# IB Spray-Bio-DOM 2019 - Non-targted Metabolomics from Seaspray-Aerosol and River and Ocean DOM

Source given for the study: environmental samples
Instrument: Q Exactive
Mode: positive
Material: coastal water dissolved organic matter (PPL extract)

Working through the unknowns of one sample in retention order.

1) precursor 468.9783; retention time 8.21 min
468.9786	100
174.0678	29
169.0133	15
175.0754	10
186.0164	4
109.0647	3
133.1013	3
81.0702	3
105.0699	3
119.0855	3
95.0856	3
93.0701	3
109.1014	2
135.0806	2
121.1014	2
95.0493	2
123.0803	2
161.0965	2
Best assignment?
By mass alone: 135.0806 C9H11O+, 133.1013 C10H13+, 123.0803 C8H11O+, 121.1014 C9H13+, 119.0855 C9H11+, 109.1014 C8H13+, 109.0647 C7H9O+, 105.0699 C8H9+, 95.0856 C7H11+, 95.0493 C6H7O+, 93.0701 C7H9+, 81.0702 C6H9+. No confident formula. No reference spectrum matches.

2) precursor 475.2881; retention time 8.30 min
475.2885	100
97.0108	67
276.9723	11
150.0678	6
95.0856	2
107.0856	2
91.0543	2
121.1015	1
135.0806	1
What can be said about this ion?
Composition C22H44NaO9+; not identified further. Another ion of the same compound would help confirm this.

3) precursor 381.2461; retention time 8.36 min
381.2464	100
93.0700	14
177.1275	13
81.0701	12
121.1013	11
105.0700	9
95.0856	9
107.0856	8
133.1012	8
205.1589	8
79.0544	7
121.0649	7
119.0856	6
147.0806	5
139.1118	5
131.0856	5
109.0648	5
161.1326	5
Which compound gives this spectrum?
Ranked ion formulas (unconfirmed): C22H37O3S+ (score 0.58, explains 100%). Under C22H37O3S+: assigned ions: 205.1589 C14H21O+, 177.1275 C12H17O+, 161.1326 C12H17+, 147.0806 C10H11O+, 139.1118 C9H15O+, 133.1012 C10H13+, 131.0856 C10H11+, 121.1013 C9H13+, 121.0649 C8H9O+, 119.0856 C9H11+, 109.0648 C7H9O+, 107.0856 C8H11+, 105.0700 C8H9+, 95.0856 C7H11+, 93.0700 C7H9+, 81.0701 C6H9+, 79.0544 C6H7+. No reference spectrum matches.

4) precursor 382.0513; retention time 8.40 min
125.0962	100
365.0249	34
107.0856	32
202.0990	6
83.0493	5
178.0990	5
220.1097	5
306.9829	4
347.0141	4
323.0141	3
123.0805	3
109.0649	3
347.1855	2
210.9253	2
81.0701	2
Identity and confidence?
Mass differences fit NH3 to 365.0249. By mass alone: 125.0962 C8H13O+, 107.0856 C8H11+, 83.0493 C5H7O+. Ranked ion formulas (unconfirmed): C17H17ClNO5S+ (score 0.08, explains 94%). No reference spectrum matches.

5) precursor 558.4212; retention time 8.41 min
117.0911	100	C6H13O2+
175.1331	39	C9H19O3+
139.1119	20	C9H15O+
89.0598	18	C4H9O2+
233.1751	15	C12H25O4+
115.0755	14	C6H11O2+
133.0861	14	C6H13O3+
183.1381	12	C11H19O2+
121.1013	7	C9H13+
184.0735	6
99.0806	6	C6H11O+
171.1384	5	C10H19O2+
81.0701	5	C6H9+
101.0964	4	C6H13O+
131.0705	4	C6H11O3+
97.0649	4	C6H9O+
177.1124	4	C8H17O4+
291.2168	3
Annotation?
C27H60NO10+; most likely C27H56O10 as [M+NH4]+. No structure assigned. Likely class: Organooxygen compounds. Confidence 0.89.

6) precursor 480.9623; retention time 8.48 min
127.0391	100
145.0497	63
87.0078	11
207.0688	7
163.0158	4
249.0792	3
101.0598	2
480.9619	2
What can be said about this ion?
By mass alone: 145.0497 C6H9O4+, 127.0391 C6H7O3+, 87.0078 C3H3O3+. No confident formula. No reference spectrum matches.

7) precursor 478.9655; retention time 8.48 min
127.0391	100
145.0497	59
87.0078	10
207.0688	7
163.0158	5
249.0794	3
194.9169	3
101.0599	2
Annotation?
By mass alone: 145.0497 C6H9O4+, 127.0391 C6H7O3+, 87.0078 C3H3O3+. No confident formula. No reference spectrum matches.

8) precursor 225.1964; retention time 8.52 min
225.1964	100	precursor
100.1122	37	C6H14N+ loss of C7H11NO
165.0912	12
207.1381	11
107.0857	11	C8H11+ loss of C5H14N2O
105.0700	10	C8H9+ loss of C5H16N2O
109.0649	9	C7H9O+ loss of C6H16N2
121.1013	9	C9H13+ loss of C4H12N2O
193.1228	8
109.1013	8	C8H13+ loss of C5H12N2O
149.0963	8
123.0805	7	C8H11O+ loss of C5H14N2
95.0856	7	C7H11+ loss of C6H14N2O
143.1181	7	C7H15N2O+ loss of C6H10
193.0862	7
165.1277	7	C11H17O+ loss of C2H8N2
147.1169	7	C11H15+ loss of C2H10N2O
119.0857	7	C9H11+ loss of C4H14N2O
Annotation?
[M+H]+ of C13H24N2O; best candidate, uncertain: Dicyclohexylurea, O=C(NC1CCCCC1)NC1CCCCC1. Confidence 0.68.
Possible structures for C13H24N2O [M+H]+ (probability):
Dicyclohexylurea, O=C(NC1CCCCC1)NC1CCCCC1, p=0.68
other, p=0.32

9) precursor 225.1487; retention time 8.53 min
225.1487	100	precursor
100.1122	22
165.0913	12	C10H13O2+ loss of C3H8O
207.1380	11	C13H19O2+ loss of H2O
107.0857	9	C8H11+ loss of C5H10O3
193.1226	9	C12H17O2+ loss of CH4O
165.1279	8	C11H17O+ loss of C2H4O2
105.0700	8	C8H9+ loss of C5H12O3
121.1013	8	C9H13+ loss of C4H8O3
109.1014	7	C8H13+ loss of C5H8O3
123.0806	7	C8H11O+ loss of C5H10O2
95.0856	7	C7H11+ loss of C6H10O3
193.0862	6
119.0858	6	C9H11+ loss of C4H10O3
149.0963	6	C10H13O+ loss of C3H8O2
109.0649	6	C7H9O+ loss of C6H12O2
147.1169	6	C11H15+ loss of C2H6O3
123.1169	6	C9H15+ loss of C4H6O3
What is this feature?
C13H21O3+; most likely C13H20O3 as [M+H]+. No structure assigned. A better scan would help confirm this. Confidence 0.79.
Possible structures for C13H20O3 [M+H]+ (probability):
Methyl jasmonate, CCC=CCC1C(=O)CCC1CC(=O)OC, p=0.11
CC(=O)C=CC12CC(O)CC(C)(C)C1(C)O2, p=0.03
other, p=0.86

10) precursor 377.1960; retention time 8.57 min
238.2169	100
274.1937	94	C18H26O2+•
377.1953	33	precursor
345.1700	20	C20H25O5+ loss of CH4O
303.1598	17	C18H23O4+ loss of C3H6O2
359.1854	15	C21H27O5+ loss of H2O
109.1014	14	C8H13+
107.0856	13	C8H11+
299.1649	13	C19H23O3+ loss of C2H6O3
133.1014	12	C10H13+
95.0857	12	C7H11+
105.0702	12	C8H9+
81.0702	12	C6H9+
119.0858	11	C9H11+
171.1172	11	C13H15+
157.1016	10	C12H13+
145.1013	10	C11H13+
149.0962	10	C10H13O+
Identity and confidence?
C21H29O6+; most likely C21H28O6 as [M+H]+. No structure assigned. Confidence 0.83.

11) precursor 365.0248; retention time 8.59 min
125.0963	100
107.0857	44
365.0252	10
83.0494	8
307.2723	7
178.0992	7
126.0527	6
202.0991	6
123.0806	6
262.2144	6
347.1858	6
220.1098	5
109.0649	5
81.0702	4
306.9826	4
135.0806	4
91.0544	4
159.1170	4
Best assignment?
By mass alone: 125.0963 C8H13O+, 123.0806 C8H11O+, 109.0649 C7H9O+, 107.0857 C8H11+, 83.0494 C5H7O+. Ranked ion formulas (unconfirmed): C14H14BrN4O3+ (score 0.09, explains 75%). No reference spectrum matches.

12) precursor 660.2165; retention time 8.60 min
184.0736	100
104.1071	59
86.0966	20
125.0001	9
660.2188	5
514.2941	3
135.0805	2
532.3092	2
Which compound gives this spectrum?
By mass alone: 104.1071 C5H14NO+, 86.0966 C5H12N+. Possible markers: 104.1071 (choline). Ranked ion formulas (unconfirmed): C32H35N3NaO11+ (score 0.30, explains 88%). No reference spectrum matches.

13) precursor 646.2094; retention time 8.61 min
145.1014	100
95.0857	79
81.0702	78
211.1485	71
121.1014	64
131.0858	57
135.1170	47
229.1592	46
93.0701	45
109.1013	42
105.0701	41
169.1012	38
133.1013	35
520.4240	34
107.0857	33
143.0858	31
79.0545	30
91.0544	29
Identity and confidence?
By mass alone: 169.1012 C13H13+, 145.1014 C11H13+, 143.0858 C11H11+, 135.1170 C10H15+, 133.1013 C10H13+, 131.0858 C10H11+, 121.1014 C9H13+, 109.1013 C8H13+, 107.0857 C8H11+, 105.0701 C8H9+, 95.0857 C7H11+, 93.0701 C7H9+, 91.0544 C7H7+, 81.0702 C6H9+, 79.0545 C6H7+. Possible markers: 91.0544 (benzyl or tropylium). Ranked ion formulas (unconfirmed): C26H36N3O16+ (score 0.25, explains 92%). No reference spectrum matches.

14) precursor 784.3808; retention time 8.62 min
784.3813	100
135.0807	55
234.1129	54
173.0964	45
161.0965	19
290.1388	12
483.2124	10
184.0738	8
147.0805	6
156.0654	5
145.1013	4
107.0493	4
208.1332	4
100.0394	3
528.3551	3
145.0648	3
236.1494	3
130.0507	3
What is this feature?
By mass alone: 156.0654 C7H10NO3+, 145.1013 C11H13+, 135.0807 C9H11O+, 107.0493 C7H7O+, 100.0394 C4H6NO2+. No confident formula. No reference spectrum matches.

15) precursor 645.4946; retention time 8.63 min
95.0857	100	C7H11+
81.0702	92	C6H9+
121.1013	89	C9H13+
135.1169	65	C10H15+
109.1014	57	C8H13+
93.0700	51	C7H9+
519.4201	49
105.0700	46	C8H9+
149.1328	44	C11H17+
107.0857	41	C8H11+
537.4313	39
369.3521	38
145.1014	37	C11H13+
133.1014	37	C10H13+
131.0856	37	C10H11+
123.1170	35	C9H15+
147.1170	34	C11H15+
119.0857	32	C9H11+
Best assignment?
Best ion formula, uncertain: C36H69O9+. Another ion of the same compound would help confirm this. Confidence 0.75.
